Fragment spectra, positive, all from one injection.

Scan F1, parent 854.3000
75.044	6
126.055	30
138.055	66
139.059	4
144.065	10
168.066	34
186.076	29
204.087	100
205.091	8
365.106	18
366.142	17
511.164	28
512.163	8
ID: Small ions: 144.065 C6H10NO3+, 75.044 C3H7O2+. No formula scored well. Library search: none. Elutes at 0.3 min.

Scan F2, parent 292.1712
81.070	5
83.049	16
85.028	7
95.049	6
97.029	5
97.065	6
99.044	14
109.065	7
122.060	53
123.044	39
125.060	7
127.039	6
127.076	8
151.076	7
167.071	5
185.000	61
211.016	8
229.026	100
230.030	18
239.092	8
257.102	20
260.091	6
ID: Small ions: 85.028 C4H5O2+, 81.070 C6H9+. No formula scored well. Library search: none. Elutes at 0.5 min.

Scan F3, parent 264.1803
83.049	11	C5H7O+
95.049	12	C6H7O+
95.085	10	C7H11+
99.044	30	C5H7O2+
109.065	13	C7H9O+
119.085	13	C9H11+
123.044	11	C7H7O2+
123.080	34
125.060	32	C7H9O2+
137.096	13	C9H13O+
141.091	10	C8H13O2+
147.081	10	C10H11O+
149.096	10
165.091	30	C10H13O2+ (loss of C2H13NO3)
165.126	9	C11H17O+ (loss of CH9NO4)
169.086	100	C9H13O3+ (loss of C3H13NO2)
183.101	52	C10H15O3+ (loss of C2H11NO2)
193.086	32
193.123	32	C12H17O2+ (loss of H9NO3)
211.097	43
211.133	27	C12H19O3+ (loss of 2 H2O + NH3)
229.106	60
ID: Best ion formula, uncertain: C12H26NO5+. This ion alone may not settle the call. Elutes at 0.8 min.

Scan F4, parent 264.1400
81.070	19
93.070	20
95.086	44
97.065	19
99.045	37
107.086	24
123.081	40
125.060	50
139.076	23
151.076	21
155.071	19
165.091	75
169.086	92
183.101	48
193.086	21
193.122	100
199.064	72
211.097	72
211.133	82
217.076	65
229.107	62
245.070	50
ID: Small ions: 107.086 C8H11+, 99.045 C5H7O2+, 95.086 C7H11+, 93.070 C7H9+, 81.070 C6H9+. No formula scored well. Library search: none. Elutes at 0.9 min.

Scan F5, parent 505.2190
89.060	5	C4H9O2+
107.049	5	C7H7O+
109.065	6	C7H9O+
109.101	12	C8H13+
123.044	30	C7H7O2+
137.096	18	C9H13O+
151.039	13	C8H7O3+
153.055	5	C8H9O3+
154.123	97	C9H16NO+
155.127	9
163.039	8	C9H7O3+
165.091	5	C10H13O2+
172.134	100	C9H18NO2+
173.137	9
181.050	5	C9H9O4+
197.129	24	C10H17N2O2+
215.140	33	C10H19N2O3+
247.133	15	C15H19O3+
275.128	16	C16H19O4+
293.138	43	C16H21O5+
294.142	6
303.086	10	C16H15O6+
ID: Ion C25H33N2O9+, likely [M+H]+ of C25H32N2O9; structure open. A better scan would help confirm this. Elutes at 2.3 min.
Ranked candidates for C25H32N2O9 [M+H]+: CC(CCc1ccccc1)NCC(OC1OC(C(=O)O)C(O)C(O)C1O)c1ccc(O)c(C(N)=O)c1: 0.43; not listed: 0.57

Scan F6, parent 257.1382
71.050	28	C4H7O+
81.070	100	C6H9+
93.070	10	C7H9+
95.049	10	C6H7O+
95.086	26	C7H11+
97.065	44	C6H9O+
99.044	27	C5H7O2+
107.049	44	C7H7O+
109.065	53	C7H9O+
109.101	14	C8H13+
119.086	15	C9H11+
123.081	22
133.101	11
137.096	42	C9H13O+
141.091	65	C8H13O2+
165.091	12	C10H13O2+ (loss of C3H8O3)
179.107	24	C11H15O2+ (loss of C2H6O3)
197.117	16	C11H17O3+ (loss of C2H4O2)
199.133	25	C11H19O3+ (loss of C2H2O2)
205.123	11
223.133	12
239.128	13	C13H19O4+ (loss of H2O)
ID: Ion C13H21O5+, likely [M+H]+ of C13H20O5; structure open. A better scan would help confirm this. Elutes at 2.3 min.
Ranked candidates for C13H20O5 [M+H]+: CC1CC(C)(C2OC(=O)C(C)C(O)C2C)OC1=O: 0.10; not listed: 0.90

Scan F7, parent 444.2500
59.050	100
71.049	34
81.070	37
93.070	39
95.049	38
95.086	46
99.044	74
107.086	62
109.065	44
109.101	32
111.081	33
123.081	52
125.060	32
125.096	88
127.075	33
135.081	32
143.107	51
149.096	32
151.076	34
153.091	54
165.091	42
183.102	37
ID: Small ions: 109.101 C8H13+, 107.086 C8H11+, 95.086 C7H11+, 93.070 C7H9+, 81.070 C6H9+, 59.050 C3H7O+. Formula candidates: C24H34N3O5+ (score 0.27, explains 100%); C22H39NO6P+ (score 0.26, explains 100%). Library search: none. Elutes at 2.8 min.

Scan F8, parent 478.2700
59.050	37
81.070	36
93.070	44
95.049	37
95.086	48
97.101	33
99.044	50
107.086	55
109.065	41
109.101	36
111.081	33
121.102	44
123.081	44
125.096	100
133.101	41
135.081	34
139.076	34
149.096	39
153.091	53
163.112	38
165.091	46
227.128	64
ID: Small ions: 109.101 C8H13+, 107.086 C8H11+, 97.101 C7H13+, 95.086 C7H11+, 93.070 C7H9+, 81.070 C6H9+, 59.050 C3H7O+. Formula candidates: C28H36N3O4+ (score 0.12, explains 100%); C26H41NO5P+ (score 0.09, explains 100%). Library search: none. Elutes at 2.8 min.

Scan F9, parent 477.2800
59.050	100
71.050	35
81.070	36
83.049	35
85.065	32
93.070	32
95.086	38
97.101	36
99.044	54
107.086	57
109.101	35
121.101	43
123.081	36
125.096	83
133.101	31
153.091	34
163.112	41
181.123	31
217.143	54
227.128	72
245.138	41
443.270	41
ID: Small ions: 109.101 C8H13+, 107.086 C8H11+, 97.101 C7H13+, 95.086 C7H11+, 93.070 C7H9+, 81.070 C6H9+, 59.050 C3H7O+. Formula candidates: C22H41N2O9+ (score 0.15, explains 95%). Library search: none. Elutes at 3.0 min.

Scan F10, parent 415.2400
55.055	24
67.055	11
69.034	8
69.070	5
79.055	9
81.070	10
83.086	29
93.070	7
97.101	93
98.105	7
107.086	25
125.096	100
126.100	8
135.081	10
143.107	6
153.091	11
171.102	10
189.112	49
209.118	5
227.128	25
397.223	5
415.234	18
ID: Small ions: 107.086 C8H11+, 97.101 C7H13+, 93.070 C7H9+, 83.086 C6H11+, 81.070 C6H9+, 79.055 C6H7+, 69.070 C5H9+, 67.055 C5H7+, 55.055 C4H7+. No formula scored well. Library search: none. Elutes at 3.0 min.

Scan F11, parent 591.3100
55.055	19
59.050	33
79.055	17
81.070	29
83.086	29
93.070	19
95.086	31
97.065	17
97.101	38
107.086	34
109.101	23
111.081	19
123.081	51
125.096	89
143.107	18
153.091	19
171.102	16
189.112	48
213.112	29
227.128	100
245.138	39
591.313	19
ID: Small ions: 109.101 C8H13+, 107.086 C8H11+, 97.101 C7H13+, 95.086 C7H11+, 93.070 C7H9+, 83.086 C6H11+, 81.070 C6H9+, 79.055 C6H7+, 59.050 C3H7O+, 55.055 C4H7+. Formula candidates: C39H43O5+ (score 0.13, explains 100%). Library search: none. Elutes at 3.3 min.

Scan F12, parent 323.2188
57.070	92	C4H9+
67.055	47	C5H7+
69.070	56	C5H9+
71.086	53	C5H11+
81.070	81	C6H9+
83.086	51	C6H11+
85.065	100	C5H9O+
93.070	69	C7H9+
95.086	73	C7H11+
107.086	67	C8H11+
109.065	50	C7H9O+
109.101	52	C8H13+
119.086	44	C9H11+
135.081	51
153.091	77	C9H13O2+
221.118	87	C13H17O3+
259.169	55	C17H23O2+ (loss of C2H8O2)
277.216	75	C18H29O2+ (loss of CH2O2)
287.164	100
305.174	47
305.210	64	C19H29O3+ (loss of H2O)
323.220	93	C19H31O4+ precursor
ID: Best ion formula, uncertain: C19H31O4+. Elutes at 3.6 min.

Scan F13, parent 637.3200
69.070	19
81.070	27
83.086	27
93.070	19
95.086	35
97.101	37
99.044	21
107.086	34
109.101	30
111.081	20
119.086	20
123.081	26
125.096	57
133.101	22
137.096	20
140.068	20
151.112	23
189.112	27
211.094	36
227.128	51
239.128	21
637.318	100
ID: Small ions: 119.086 C9H11+, 109.101 C8H13+, 107.086 C8H11+, 97.101 C7H13+, 95.086 C7H11+, 93.070 C7H9+, 83.086 C6H11+, 81.070 C6H9+, 69.070 C5H9+. No formula scored well. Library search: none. Elutes at 3.7 min.

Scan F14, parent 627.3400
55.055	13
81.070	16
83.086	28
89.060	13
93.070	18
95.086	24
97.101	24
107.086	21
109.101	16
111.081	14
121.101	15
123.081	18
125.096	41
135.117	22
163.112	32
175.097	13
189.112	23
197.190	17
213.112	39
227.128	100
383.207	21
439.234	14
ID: Small ions: 135.117 C10H15+, 109.101 C8H13+, 107.086 C8H11+, 97.101 C7H13+, 95.086 C7H11+, 93.070 C7H9+, 89.060 C4H9O2+, 83.086 C6H11+, 81.070 C6H9+, 55.055 C4H7+. Formula candidates: C32H51O12+ (score 0.12, explains 100%). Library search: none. Elutes at 3.7 min.

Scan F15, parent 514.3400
67.055	29	C5H7+
79.054	21	C6H7+
81.070	40	C6H9+
83.086	26	C6H11+
93.070	32	C7H9+
95.049	22	C6H7O+
95.086	50	C7H11+
97.101	42	C7H13+
99.044	25	C5H7O2+
99.081	28	C6H11O+
105.034	23	C7H5O+
107.086	43	C8H11+
109.065	26	C7H9O+
109.101	39	C8H13+
111.081	24	C7H11O+
119.086	22	C9H11+
121.101	27
123.081	34
125.096	100
149.060	23	C9H9O2+
189.112	25	C9H17O4+
227.128	24	C12H19O4+
ID: Ion C27H48NO8+, likely [M+NH4]+ of C27H44O8; structure open. Elutes at 3.8 min.

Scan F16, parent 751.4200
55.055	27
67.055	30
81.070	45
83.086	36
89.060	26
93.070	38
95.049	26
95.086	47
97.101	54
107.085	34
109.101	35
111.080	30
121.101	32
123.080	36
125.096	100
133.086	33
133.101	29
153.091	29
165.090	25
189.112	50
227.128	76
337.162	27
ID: Small ions: 109.101 C8H13+, 107.085 C8H11+, 97.101 C7H13+, 95.086 C7H11+, 93.070 C7H9+, 89.060 C4H9O2+, 83.086 C6H11+, 81.070 C6H9+, 67.055 C5H7+, 55.055 C4H7+. No formula scored well. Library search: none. Elutes at 3.9 min.

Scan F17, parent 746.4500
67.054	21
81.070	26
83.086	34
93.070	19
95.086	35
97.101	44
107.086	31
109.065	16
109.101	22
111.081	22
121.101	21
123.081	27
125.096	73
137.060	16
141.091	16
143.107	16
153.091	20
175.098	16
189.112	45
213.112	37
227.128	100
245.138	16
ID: Small ions: 109.101 C8H13+, 107.086 C8H11+, 97.101 C7H13+, 95.086 C7H11+, 93.070 C7H9+, 83.086 C6H11+, 81.070 C6H9+, 67.054 C5H7+. Formula candidates: C41H64NO11+ (score 0.09, explains 100%). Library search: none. Elutes at 3.9 min.

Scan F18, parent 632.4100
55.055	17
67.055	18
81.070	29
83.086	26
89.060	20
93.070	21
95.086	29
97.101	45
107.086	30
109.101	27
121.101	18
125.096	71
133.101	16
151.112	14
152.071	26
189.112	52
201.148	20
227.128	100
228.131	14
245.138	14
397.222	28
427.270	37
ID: Small ions: 109.101 C8H13+, 107.086 C8H11+, 97.101 C7H13+, 95.086 C7H11+, 93.070 C7H9+, 89.060 C4H9O2+, 83.086 C6H11+, 81.070 C6H9+, 67.055 C5H7+, 55.055 C4H7+. No formula scored well. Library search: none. Elutes at 4.0 min.

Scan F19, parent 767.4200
55.055	25	C4H7+
67.055	23	C5H7+
81.070	35	C6H9+
83.086	31	C6H11+
89.060	33	C4H9O2+
93.070	27	C7H9+
95.086	35	C7H11+
97.101	69	C7H13+
107.086	40	C8H11+
109.065	23	C7H9O+
109.102	27	C8H13+
121.102	25
123.081	33
125.096	100
133.102	22
140.069	23
153.092	27	C9H13O2+
189.112	42	C9H17O4+
211.095	34	C9H16NaO4+
227.128	65	C12H19O4+
353.194	29
767.427	28	C38H64NaO14+ precursor
ID: Ion C38H64NaO14+, likely [M+Na]+ of C38H64O14; structure open. This ion alone may not settle the call. Elutes at 4.1 min.

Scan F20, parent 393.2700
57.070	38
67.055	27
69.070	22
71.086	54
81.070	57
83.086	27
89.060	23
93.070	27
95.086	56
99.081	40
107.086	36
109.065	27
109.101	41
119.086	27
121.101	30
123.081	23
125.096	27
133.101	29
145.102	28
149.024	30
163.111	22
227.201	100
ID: Small ions: 145.102 C11H13+, 119.086 C9H11+, 109.101 C8H13+, 107.086 C8H11+, 95.086 C7H11+, 93.070 C7H9+, 89.060 C4H9O2+, 83.086 C6H11+, 81.070 C6H9+, 71.086 C5H11+, 69.070 C5H9+, 67.055 C5H7+, 57.070 C4H9+. Formula candidates: C17H37N4O6+ (score 0.15, explains 100%). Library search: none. Elutes at 4.1 min.

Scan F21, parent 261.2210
67.055	19	C5H7+
69.070	10	C5H9+
79.054	11	C6H7+
81.070	30	C6H9+
93.070	18	C7H9+
95.086	27	C7H11+
107.086	15	C8H11+
109.101	18	C8H13+
121.101	27
131.086	12	C10H11+
135.117	21	C10H15+
145.102	10	C11H13+
147.117	14	C11H15+
149.132	13	C11H17+
159.117	10	C12H15+
161.133	11	C12H17+
163.149	10	C12H19+ (loss of C6H10O)
173.133	9	C13H17+ (loss of C5H12O)
233.226	10	C17H29+ (loss of CO)
243.211	51	C18H27+ (loss of H2O)
244.214	11
261.221	100	C18H29O+ precursor
ID: Tentatively the lipid FA 18:3 (C18H30O2, [M+H-H2O]+). Elutes at 4.5 min.

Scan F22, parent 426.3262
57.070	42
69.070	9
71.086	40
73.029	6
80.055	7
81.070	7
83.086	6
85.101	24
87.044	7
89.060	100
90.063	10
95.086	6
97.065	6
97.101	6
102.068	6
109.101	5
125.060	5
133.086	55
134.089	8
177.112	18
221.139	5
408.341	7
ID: Small ions: 97.101 C7H13+, 95.086 C7H11+, 89.060 C4H9O2+, 87.044 C4H7O2+, 85.101 C6H13+, 83.086 C6H11+, 81.070 C6H9+, 73.029 C3H5O2+, 71.086 C5H11+, 69.070 C5H9+, 57.070 C4H9+. No formula scored well. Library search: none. Elutes at 4.6 min.

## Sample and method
Organism or sample type: Homo sapiens
Mass spectrometer: Q Exactive
Material: colostrum
Extract: ethanol-water (9:1)
Method: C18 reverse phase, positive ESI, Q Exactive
Time: day 3
Repository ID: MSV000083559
